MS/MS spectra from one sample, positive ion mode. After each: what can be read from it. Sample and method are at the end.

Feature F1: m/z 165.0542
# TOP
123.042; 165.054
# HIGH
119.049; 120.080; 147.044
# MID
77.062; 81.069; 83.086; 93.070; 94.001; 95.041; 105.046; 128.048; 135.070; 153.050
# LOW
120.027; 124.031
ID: Mass differences fit H2O to 147.044, CH2O2 to 119.049. Fragments with one fitting formula: 93.070 C7H9+. Retention 0.4 min.

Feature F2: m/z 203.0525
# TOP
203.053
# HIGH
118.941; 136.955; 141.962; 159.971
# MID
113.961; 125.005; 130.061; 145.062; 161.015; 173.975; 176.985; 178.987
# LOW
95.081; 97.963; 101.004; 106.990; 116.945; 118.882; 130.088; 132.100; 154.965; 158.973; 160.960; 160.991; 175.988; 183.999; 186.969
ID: Best ion formula, uncertain: C6H12NaO6+. A better scan would help confirm this. Some main peaks are unassigned, so the spectrum may be mixed. Retention 0.5 min.

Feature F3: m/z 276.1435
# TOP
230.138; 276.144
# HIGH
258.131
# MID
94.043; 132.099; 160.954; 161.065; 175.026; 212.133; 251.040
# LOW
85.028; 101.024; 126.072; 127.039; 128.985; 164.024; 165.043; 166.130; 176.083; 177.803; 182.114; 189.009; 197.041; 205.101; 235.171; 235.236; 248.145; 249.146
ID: Best ion formula, uncertain: C12H22NO6+. Retention 0.6 min.

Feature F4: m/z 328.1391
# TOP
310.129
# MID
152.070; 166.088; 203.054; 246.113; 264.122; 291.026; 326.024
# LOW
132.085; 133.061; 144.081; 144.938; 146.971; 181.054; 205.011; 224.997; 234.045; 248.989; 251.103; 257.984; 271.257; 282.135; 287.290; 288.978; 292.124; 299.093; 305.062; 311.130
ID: Ion C15H22NO7+, likely [M+H]+ of C15H21NO7; structure open. Retention 0.7 min.

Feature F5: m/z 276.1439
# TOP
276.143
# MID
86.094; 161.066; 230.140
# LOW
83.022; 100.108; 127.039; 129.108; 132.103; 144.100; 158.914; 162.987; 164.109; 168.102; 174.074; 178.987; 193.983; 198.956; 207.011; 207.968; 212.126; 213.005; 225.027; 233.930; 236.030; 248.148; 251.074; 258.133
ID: Best ion formula, uncertain: C12H22NO6+. Retention 0.6 min.

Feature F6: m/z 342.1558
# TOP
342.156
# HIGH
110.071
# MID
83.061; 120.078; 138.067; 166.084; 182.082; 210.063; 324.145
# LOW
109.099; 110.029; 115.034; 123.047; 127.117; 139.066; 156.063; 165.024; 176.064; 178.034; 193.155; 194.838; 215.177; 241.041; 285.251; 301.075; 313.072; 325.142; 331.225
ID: Best ion formula, uncertain: C17H20N5O3+. Retention 0.7 min.

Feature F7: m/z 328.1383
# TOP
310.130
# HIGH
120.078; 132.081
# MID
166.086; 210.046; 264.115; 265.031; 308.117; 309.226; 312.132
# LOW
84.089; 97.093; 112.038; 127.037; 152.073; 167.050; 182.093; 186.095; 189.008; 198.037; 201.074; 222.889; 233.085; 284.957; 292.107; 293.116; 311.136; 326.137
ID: The ion is C15H22NO7+. A better scan would help confirm this. Retention 0.6 min.

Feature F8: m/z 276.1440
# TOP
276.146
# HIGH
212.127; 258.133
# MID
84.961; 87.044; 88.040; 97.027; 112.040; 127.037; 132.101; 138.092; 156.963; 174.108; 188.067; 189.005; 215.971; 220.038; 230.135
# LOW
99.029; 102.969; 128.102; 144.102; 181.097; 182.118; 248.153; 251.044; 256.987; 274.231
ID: Mass differences fit H2O to 258.133, CH2O2 + H2O to 212.127, C5H8O4 to 144.102. Fragments with one fitting formula: 87.044 C4H7O2+. Retention 0.6 min.

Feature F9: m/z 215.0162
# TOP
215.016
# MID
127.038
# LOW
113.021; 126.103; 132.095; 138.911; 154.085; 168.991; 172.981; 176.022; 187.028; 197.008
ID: Ion C6H8NaO7+, likely [M+Na]+ of C6H8O7; structure open. Retention 0.4 min.

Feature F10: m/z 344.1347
# TOP
326.123 [C15H20NO7+]
# MID
110.070; 123.041; 165.050; 166.085 [C9H12NO2+]; 182.080 [C9H12NO3+]; 194.083; 224.093; 280.119; 281.118; 308.115; 342.158; 344.136 [C15H22NO8+ precursor]
# LOW
83.060; 111.064; 119.050 [C8H7O+]; 132.100; 133.064 [C9H9O+]; 136.078; 160.075 [C10H10NO+]; 162.064; 173.926; 195.139; 289.039; 325.154; 326.076; 327.125; 328.331
ID: Ion C15H22NO8+, likely [M+H]+ of C15H21NO8; structure open. Class: Carboxylic acids and derivatives. A better scan would help confirm this. Retention 0.6 min.
Chance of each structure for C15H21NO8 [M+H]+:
N-(1-deoxy-fructopyranos-1-yl)-tyrosine betaine, O=C(O)C(Cc1ccc(O)cc1)NCC1(O)OCC(O)C(O)C1O, p=0.23
N-Fructosyl tyrosine, O=C(O)C(Cc1ccc(O)cc1)NCC1(O)OC(CO)C(O)C1O, p=0.15
something else, p=0.62

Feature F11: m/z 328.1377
# TOP
310.128 [C15H20NO6+]
# HIGH
166.087
# MID
120.080 [C8H10N+]; 264.120; 292.122; 311.139
# LOW
105.032 [C7H5O+]; 127.045; 131.067; 144.062; 148.066; 154.942; 197.064; 210.094; 237.101; 244.095; 250.908; 252.992; 266.129; 285.112; 288.882; 295.160; 298.939; 299.060; 309.111; 310.947; 326.012
ID: Ion C15H22NO7+, likely [M+H]+ of C15H21NO7; structure open. A better scan would help confirm this. Retention 0.7 min.

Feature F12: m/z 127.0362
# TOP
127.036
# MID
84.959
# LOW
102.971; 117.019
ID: Best ion formula, uncertain: C4H8NaO3+. A better scan would help confirm this. Retention 0.4 min.

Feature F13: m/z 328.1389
# TOP
310.129 [C15H20NO6+]
# HIGH
264.123 [C14H18NO4+]; 292.118
# MID
132.081 [C9H10N+]; 161.065; 166.080; 178.067; 194.964; 289.171; 311.133; 326.018
# LOW
84.020; 120.009; 120.080 [C8H10N+]; 155.074; 160.078; 162.087; 167.086; 174.969; 179.081; 203.020; 250.105; 282.041; 283.135; 285.296; 309.104; 312.101; 326.199
ID: Best ion formula, uncertain: C15H22NO7+. Retention 0.7 min.

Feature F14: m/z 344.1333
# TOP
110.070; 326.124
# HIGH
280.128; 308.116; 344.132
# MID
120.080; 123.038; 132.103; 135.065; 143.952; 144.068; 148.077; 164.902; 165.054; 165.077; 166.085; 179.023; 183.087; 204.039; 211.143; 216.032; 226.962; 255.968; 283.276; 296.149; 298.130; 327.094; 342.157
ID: Best ion formula, uncertain: C15H22NO8+. Retention 0.6 min.

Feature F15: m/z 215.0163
# TOP
215.016 [C6H8NaO7+ precursor]
# HIGH
127.036 [C4H8NaO3+]
# LOW
85.020; 113.021 [C3H6NaO3+]; 123.041; 127.082; 128.028; 129.115; 154.088; 160.109; 165.018; 169.005; 174.992; 183.017; 190.806; 192.997; 194.002
ID: Ion C6H8NaO7+, likely [M+Na]+ of C6H8O7; structure open. A better scan would help confirm this. Retention 0.4 min.
Chance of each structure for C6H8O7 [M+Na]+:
Citric acid, O=C(O)CC(O)(CC(=O)O)C(=O)O, p=0.11
something else, p=0.89

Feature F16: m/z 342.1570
# TOP
342.154 [C17H20N5O3+ precursor]
# MID
110.070 [C5H8N3+]; 326.123 [C16H16N5O3+]
# LOW
84.959; 136.072 [C3H10N3O3+]; 156.069; 157.989; 158.085; 165.056 [C12H7N+•]; 166.996; 167.148; 181.065 [C13H9O+]; 195.089 [C10H13NO3+•]; 197.956; 203.037; 203.105 [C11H13N3O+•]; 247.050; 250.045; 253.007; 297.159 [C16H19N5O+•]; 308.107; 324.148; 325.986; 327.082
ID: Best ion formula, uncertain: C17H20N5O3+. A better scan would help confirm this. Retention 0.7 min.

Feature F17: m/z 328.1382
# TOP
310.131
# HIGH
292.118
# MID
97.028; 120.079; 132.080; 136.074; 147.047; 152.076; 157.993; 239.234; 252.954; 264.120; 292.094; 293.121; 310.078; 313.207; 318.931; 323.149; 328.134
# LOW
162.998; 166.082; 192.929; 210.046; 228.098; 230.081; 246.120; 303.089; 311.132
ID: The ion is C15H22NO7+. A better scan would help confirm this. Retention 0.7 min.

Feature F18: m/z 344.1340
# TOP
326.124 [C15H20NO7+]
# MID
119.048; 120.080 [C8H10N+]; 136.074; 165.056 [C12H7N+•]; 166.087; 182.080 [C9H12NO3+]; 280.119; 308.117; 324.136; 342.160; 344.131 [C15H22NO8+ precursor]
# LOW
97.027 [C5H5O2+]; 110.070; 120.127; 138.061; 144.064 [C6H10NO3+]; 147.047; 148.072; 161.066; 170.970; 178.091; 224.081; 253.028; 281.116; 283.016; 309.122; 342.262
ID: Ion C15H22NO8+, likely [M+H]+ of C15H21NO8; structure open. A better scan would help confirm this. Retention 0.6 min.

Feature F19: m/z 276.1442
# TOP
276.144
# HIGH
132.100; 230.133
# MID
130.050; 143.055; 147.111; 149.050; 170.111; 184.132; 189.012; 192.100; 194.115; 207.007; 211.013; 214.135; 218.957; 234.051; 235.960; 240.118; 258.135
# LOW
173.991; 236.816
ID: The ion is C12H22NO6+. A better scan would help confirm this. Retention 0.5 min.

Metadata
Organism or sample type: Homo sapiens
Acquired on: maXis 4G
Preparation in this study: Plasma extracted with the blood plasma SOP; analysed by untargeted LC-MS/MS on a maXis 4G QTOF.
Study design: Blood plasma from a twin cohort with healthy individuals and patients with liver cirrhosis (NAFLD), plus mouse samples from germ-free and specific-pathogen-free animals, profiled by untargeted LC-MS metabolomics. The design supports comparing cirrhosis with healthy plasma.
Clinical group: liver cirrhosis
Material: blood plasma
Study: Nobel twin study blood plasma
Tags: blood, serum, twins, NAFLD, Cirrhosis
